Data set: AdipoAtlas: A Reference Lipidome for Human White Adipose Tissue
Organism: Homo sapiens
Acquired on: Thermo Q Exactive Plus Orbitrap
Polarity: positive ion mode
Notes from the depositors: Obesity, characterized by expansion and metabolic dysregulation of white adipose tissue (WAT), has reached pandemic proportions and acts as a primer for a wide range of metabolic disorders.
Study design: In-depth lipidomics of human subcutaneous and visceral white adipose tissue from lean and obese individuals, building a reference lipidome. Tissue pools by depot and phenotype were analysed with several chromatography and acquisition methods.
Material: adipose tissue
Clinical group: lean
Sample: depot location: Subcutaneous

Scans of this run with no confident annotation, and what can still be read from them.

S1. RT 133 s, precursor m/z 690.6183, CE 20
59.0501 (100)(C3H7O+)  89.0608 (67)  117.0914 (46)(C6H13O2+)  133.0861 (53)
171.1382 (63)(C10H19O2+)  175.1345 (43)  204.9013 (44)
Ion formula probably C47H80NO2+.

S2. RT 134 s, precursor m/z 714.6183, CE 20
59.0502 (40)(C3H7O+)  70.8801 (20)  73.0293 (13)(C3H5O2+)  87.0444 (15)(C4H7O2+)
117.0912 (26)(C6H13O2+)  124.0555 (13)  133.0862 (21)  255.2320 (16)(C16H31O2+)
283.2643 (100)(C18H35O2+)  355.2340 (15)  413.3106 (16)  493.5927 (16)
621.7667 (15)  687.4504 (20)
Ion formula probably C47H81NNaO2+. This ion alone may not settle the call.

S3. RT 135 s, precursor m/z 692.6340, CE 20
59.0501 (49)(C3H7O+)  73.0293 (55)(C3H5O2+)  76.9440 (40)  76.9489 (100)
87.0449 (32)(C4H7O2+)  89.0606 (43)  117.0914 (27)(C6H13O2+)  119.0862 (59)(C9H11+)
133.0860 (29)  153.1015 (18)  173.1297 (18)  205.1078 (33)
209.8038 (19)  359.7853 (21)  379.2657 (19)(C26H35O2+)  380.2698 (24)
Ion formula probably C47H82NO2+.

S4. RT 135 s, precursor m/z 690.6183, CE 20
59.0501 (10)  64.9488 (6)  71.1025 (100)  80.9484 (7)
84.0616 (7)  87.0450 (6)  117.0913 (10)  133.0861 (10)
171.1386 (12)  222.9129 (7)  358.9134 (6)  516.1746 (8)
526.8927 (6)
Ion formula probably C47H80NO2+. This scan alone may not settle the call.

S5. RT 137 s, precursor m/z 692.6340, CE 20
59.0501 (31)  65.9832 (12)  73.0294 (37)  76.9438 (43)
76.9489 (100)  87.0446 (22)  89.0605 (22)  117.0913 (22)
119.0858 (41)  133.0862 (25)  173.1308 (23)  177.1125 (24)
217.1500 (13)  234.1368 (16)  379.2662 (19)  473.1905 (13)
Ion formula probably C47H82NO2+.

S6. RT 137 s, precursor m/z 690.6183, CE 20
59.0499 (100)(C3H7O+)  59.0530 (23)  89.0602 (56)  117.0913 (61)(C6H13O2+)
133.0863 (40)  171.1373 (72)(C10H19O2+)  175.1338 (48)  220.8274 (27)
320.2618 (39)  376.7911 (27)  378.2679 (30)  460.4850 (31)(C32H62N+)
673.6734 (38)
Ion formula probably C47H80NO2+.

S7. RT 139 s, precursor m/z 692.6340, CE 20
59.0500 (27)(C3H7O+)  73.0292 (31)(C3H5O2+)  76.9438 (38)  76.9488 (100)
87.0448 (13)(C4H7O2+)  89.0603 (19)  115.0757 (15)(C6H11O2+)  117.0914 (20)(C6H13O2+)
119.0858 (42)(C9H11+)  133.0864 (28)  173.1301 (18)  277.2163 (16)(C18H29O2+)
379.2655 (15)(C26H35O2+)  380.2693 (15)  545.2553 (14)
Ion formula probably C47H82NO2+.
Candidates for C47H78O2 [M+NH4]+, with the chance of each: CCCCCC=CCC=CCC=CCC=CCCCC(=O)OC1CCC2(C)C(CCC3C2CCC2(C)C(C(C)CCCC(C)C)CCC32)C1 (0.28) | CCCCCC=CCC=CCC=CCCCCC(=O)OC1CCC2(C)C(=CCC3C2CCC2(C)C(C(C)CCC(CC)C(C)C)CCC32)C1 (0.04) | other (0.68)

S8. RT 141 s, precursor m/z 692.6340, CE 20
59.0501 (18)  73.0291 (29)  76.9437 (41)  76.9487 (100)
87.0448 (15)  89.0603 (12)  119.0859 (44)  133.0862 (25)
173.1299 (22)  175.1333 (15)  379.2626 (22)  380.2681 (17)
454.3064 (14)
Ion formula probably C47H82NO2+.

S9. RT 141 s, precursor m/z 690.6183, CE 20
57.0345 (35)(C3H5O+)  59.0500 (100)(C3H7O+)  73.0293 (29)(C3H5O2+)  87.0445 (39)(C4H7O2+)
89.0602 (49)  115.0757 (45)(C6H11O2+)  117.0917 (47)(C6H13O2+)  133.0859 (48)
171.1378 (58)(C10H19O2+)  175.1324 (34)  230.9871 (33)  378.2650 (71)
580.4384 (44)
Ion formula probably C47H80NO2+.
Candidates for C47H76O2 [M+NH4]+, with the chance of each: CCC=CCC=CCC=CCC=CCCCCCC(=O)OC1CCC2(C)C(=CCC3C2CCC2(C)C(C(C)CCC(C)C(C)C)CCC32)C1 (0.19) | SE 29:1/18:4, CCC=CCC=CCC=CCC=CCCCCC(=O)OC1CCC2(C)C(=CCC3C2CCC2(C)C(C(C)CCC(CC)C(C)C)CCC32)C1 (0.08) | other (0.73)

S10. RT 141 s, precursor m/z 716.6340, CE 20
59.0501 (26)(C3H7O+)  60.0565 (9)  66.9625 (3)  73.0293 (5)(C3H5O2+)
87.0448 (8)(C4H7O2+)  89.0604 (76)  99.0815 (4)(C6H11O+)  101.0602 (25)(C5H9O2+)
115.0755 (5)(C6H11O2+)  117.0914 (17)(C6H13O2+)  131.0698 (4)(C6H11O3+)  131.0886 (5)
133.0861 (100)  159.1014 (3)  175.1326 (7)  177.1123 (38)
221.1380 (10)  283.1754 (4)(C12H27O7+)  309.1331 (8)  309.2796 (5)(C20H37O2+)
359.1331 (3)  365.1960 (5)  385.8112 (7)  433.2115 (4)
457.1909 (5)  475.1961 (6)  503.3054 (18)  577.4707 (4)
Ion formula probably C42H86NO7+. The call may need more than this one scan.

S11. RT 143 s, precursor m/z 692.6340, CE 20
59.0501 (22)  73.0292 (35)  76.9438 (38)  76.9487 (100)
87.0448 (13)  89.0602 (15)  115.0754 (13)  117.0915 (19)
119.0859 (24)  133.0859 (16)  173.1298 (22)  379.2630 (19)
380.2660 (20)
Ion formula probably C47H82NO2+.

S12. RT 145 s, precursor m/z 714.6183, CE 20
59.0501 (25)(C3H7O+)  101.0602 (19)(C5H9O2+)  133.0860 (27)  157.1240 (12)
212.8624 (12)  233.1743 (15)  283.2633 (100)(C18H35O2+)  413.3078 (13)
669.3571 (13)  679.5651 (16)
Ion formula probably C47H81NNaO2+. This ion alone may not settle the call.

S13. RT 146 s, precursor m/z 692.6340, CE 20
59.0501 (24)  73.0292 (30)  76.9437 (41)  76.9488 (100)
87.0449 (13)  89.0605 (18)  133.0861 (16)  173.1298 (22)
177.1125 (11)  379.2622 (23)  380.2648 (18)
Ion formula probably C47H82NO2+.

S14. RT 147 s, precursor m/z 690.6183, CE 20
59.0501 (100)(C3H7O+)  87.0442 (25)(C4H7O2+)  89.0604 (57)  101.0965 (29)(C6H13O+)
102.0680 (25)  109.0772 (31)  115.0759 (37)(C6H11O2+)  117.0910 (73)(C6H13O2+)
133.0858 (43)  171.1379 (56)(C10H19O2+)  175.1331 (43)  233.1747 (36)
378.2669 (91)  479.6883 (31)
Ion formula probably C47H80NO2+.
Candidates for C47H76O2 [M+NH4]+, with the chance of each: CCC=CCC=CCC=CCC=CCCCCCC(=O)OC1CCC2(C)C(=CCC3C2CCC2(C)C(C(C)CCC(C)C(C)C)CCC32)C1 (0.19) | SE 29:1/18:4, CCC=CCC=CCC=CCC=CCCCCC(=O)OC1CCC2(C)C(=CCC3C2CCC2(C)C(C(C)CCC(CC)C(C)C)CCC32)C1 (0.08) | other (0.73)

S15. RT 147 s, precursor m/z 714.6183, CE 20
59.0502 (28)(C3H7O+)  89.0605 (16)  101.0605 (23)(C5H9O2+)  112.0348 (9)
117.0913 (19)(C6H13O2+)  229.1561 (9)(C14H22NaO+)  283.2631 (100)(C18H35O2+)  330.3855 (10)
441.3384 (17)  624.5735 (11)
Ion formula probably C47H81NNaO2+. This ion alone may not settle the call.

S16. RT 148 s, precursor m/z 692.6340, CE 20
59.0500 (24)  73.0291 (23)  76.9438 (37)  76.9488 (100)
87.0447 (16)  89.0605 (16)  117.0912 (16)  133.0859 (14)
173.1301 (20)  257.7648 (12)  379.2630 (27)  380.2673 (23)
Ion formula probably C47H82NO2+.

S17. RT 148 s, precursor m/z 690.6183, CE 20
57.0498 (23)  59.0500 (100)(C3H7O+)  87.0447 (56)(C4H7O2+)  89.0604 (31)
117.0911 (60)(C6H13O2+)  171.1392 (44)(C10H19O2+)  175.1331 (29)  378.2681 (58)
507.2228 (24)  675.8340 (27)
Ion formula probably C47H80NO2+.
Candidates for C47H76O2 [M+NH4]+, with the chance of each: CCC=CCC=CCC=CCC=CCCCCCC(=O)OC1CCC2(C)C(=CCC3C2CCC2(C)C(C(C)CCC(C)C(C)C)CCC32)C1 (0.18) | SE 29:1/18:4, CCC=CCC=CCC=CCC=CCCCCC(=O)OC1CCC2(C)C(=CCC3C2CCC2(C)C(C(C)CCC(CC)C(C)C)CCC32)C1 (0.08) | other (0.74)

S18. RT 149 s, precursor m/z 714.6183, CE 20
56.0163 (11)  59.0502 (32)(C3H7O+)  89.0607 (19)  117.0913 (24)(C6H13O2+)
175.1325 (19)  185.8426 (14)  283.2634 (100)(C18H35O2+)  389.8777 (13)
413.3053 (18)  445.4067 (14)(C30H53O2+)  661.4308 (18)
Ion formula probably C47H81NNaO2+. This ion alone may not settle the call.

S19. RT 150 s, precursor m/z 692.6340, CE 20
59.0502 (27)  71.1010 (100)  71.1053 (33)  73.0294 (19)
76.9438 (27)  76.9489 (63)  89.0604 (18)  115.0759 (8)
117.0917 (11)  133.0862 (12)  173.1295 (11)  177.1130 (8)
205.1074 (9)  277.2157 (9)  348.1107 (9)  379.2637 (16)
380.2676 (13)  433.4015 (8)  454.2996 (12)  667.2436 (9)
Ion formula probably C47H82NO2+.
